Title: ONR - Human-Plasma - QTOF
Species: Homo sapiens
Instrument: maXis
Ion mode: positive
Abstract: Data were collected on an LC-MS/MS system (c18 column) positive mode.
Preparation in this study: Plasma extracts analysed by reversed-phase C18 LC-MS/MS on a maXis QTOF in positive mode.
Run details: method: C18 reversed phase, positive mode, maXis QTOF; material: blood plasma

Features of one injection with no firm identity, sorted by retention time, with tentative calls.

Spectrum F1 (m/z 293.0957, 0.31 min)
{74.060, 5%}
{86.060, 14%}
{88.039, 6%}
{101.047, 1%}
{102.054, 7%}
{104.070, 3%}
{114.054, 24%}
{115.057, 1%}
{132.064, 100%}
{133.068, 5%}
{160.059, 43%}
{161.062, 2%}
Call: Small ions: 88.039 C3H6NO2+, 86.060 C4H8NO+, 74.060 C3H8NO+.

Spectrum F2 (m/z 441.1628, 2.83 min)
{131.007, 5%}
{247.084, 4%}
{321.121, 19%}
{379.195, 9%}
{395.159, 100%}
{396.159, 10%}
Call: Tentative formulas, best first: C21H26N2NaO7+, score 0.23.

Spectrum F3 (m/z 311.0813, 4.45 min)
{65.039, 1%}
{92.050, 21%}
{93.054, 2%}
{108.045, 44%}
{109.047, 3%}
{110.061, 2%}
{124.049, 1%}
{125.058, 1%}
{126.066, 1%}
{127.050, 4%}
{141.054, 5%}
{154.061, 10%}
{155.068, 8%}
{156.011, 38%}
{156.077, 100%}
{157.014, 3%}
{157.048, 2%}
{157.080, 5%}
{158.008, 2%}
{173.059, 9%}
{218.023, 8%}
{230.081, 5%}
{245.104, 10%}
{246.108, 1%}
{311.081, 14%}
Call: [M+H]+ of C12H14N4O4S, probably Sulfadimethoxine, COc1cc(NS(=O)(=O)c2ccc(N)cc2)nc(OC)n1. Likely class: Benzene and substituted derivatives.
Annotated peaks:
  311.081 = C12H15N4O4S+ (precursor)
  245.104 = C12H13N4O2+
  218.023 = C6H8N3O4S+ (piece *S(=O)(=O)Nc1cc(OC)nc(OC)n1)
  156.077 = C6H10N3O2+ (piece *Nc1cc(OC)nc(OC)n1)
  156.011 = C6H6NO2S+ (piece *S(=O)(=O)c1ccc(N)cc1)
  154.061 = C6H8N3O2+ (piece *Nc1cc(OC)nc(OC)n1)
  127.050 = C5H7N2O2+
  108.045 = C6H6NO+
  92.050 = C6H6N+ (piece *c1ccc(N)cc1)
Candidates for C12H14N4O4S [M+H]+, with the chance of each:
  79% Sulfadimethoxine, COc1cc(NS(=O)(=O)c2ccc(N)cc2)nc(OC)n1
  9% sulphamoprine, COc1cc(OC)nc(NS(=O)(=O)c2ccc(N)cc2)n1
  5% Sulfadoxine, COc1ncnc(NS(=O)(=O)c2ccc(N)cc2)c1OC
  7% none of these

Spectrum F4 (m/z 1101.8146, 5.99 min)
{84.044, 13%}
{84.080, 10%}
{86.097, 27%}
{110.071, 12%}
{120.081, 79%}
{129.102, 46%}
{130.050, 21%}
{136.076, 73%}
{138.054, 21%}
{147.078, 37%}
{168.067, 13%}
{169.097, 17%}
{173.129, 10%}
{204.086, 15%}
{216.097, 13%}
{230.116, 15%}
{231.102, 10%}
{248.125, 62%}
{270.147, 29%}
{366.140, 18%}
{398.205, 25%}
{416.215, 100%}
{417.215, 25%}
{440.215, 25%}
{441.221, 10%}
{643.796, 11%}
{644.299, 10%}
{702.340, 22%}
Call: Small ions: 173.129 C8H17N2O2+, 136.076 C8H10NO+, 130.050 C5H8NO3+, 120.081 C8H10N+, 110.071 C5H8N3+, 84.080 C5H10N+, 84.044 C4H6NO+.

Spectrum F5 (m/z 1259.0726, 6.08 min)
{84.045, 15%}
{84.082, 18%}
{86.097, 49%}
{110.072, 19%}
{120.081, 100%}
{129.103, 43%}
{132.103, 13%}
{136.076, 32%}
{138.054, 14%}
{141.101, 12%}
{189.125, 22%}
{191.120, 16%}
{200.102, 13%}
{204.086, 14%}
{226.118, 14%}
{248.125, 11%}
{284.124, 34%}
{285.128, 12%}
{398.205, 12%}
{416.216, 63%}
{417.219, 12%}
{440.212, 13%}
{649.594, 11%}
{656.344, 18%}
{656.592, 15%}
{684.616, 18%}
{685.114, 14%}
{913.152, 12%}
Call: Small ions: 136.076 C8H10NO+, 120.081 C8H10N+, 110.072 C5H8N3+, 86.097 C5H12N+.

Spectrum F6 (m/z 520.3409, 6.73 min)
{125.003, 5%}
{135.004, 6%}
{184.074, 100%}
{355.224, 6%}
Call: Likely the lipid LPC 18:2 (C26H50NO7P, [M+H]+).
Annotated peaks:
  355.224 = C16H36O6P+
  184.074 = C5H15NO4P+

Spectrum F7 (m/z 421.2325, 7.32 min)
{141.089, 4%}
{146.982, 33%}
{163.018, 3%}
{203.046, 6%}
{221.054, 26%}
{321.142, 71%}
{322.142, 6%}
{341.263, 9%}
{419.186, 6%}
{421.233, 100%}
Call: C18H39NaO7P+; most likely C18H39O7P as [M+Na]+. No structure assigned.

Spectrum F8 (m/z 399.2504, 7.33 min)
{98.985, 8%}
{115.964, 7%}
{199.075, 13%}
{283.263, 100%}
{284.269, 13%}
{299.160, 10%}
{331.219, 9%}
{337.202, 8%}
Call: Tentative composition C18H40O7P+. Some main peaks are unassigned, so the spectrum may be mixed.
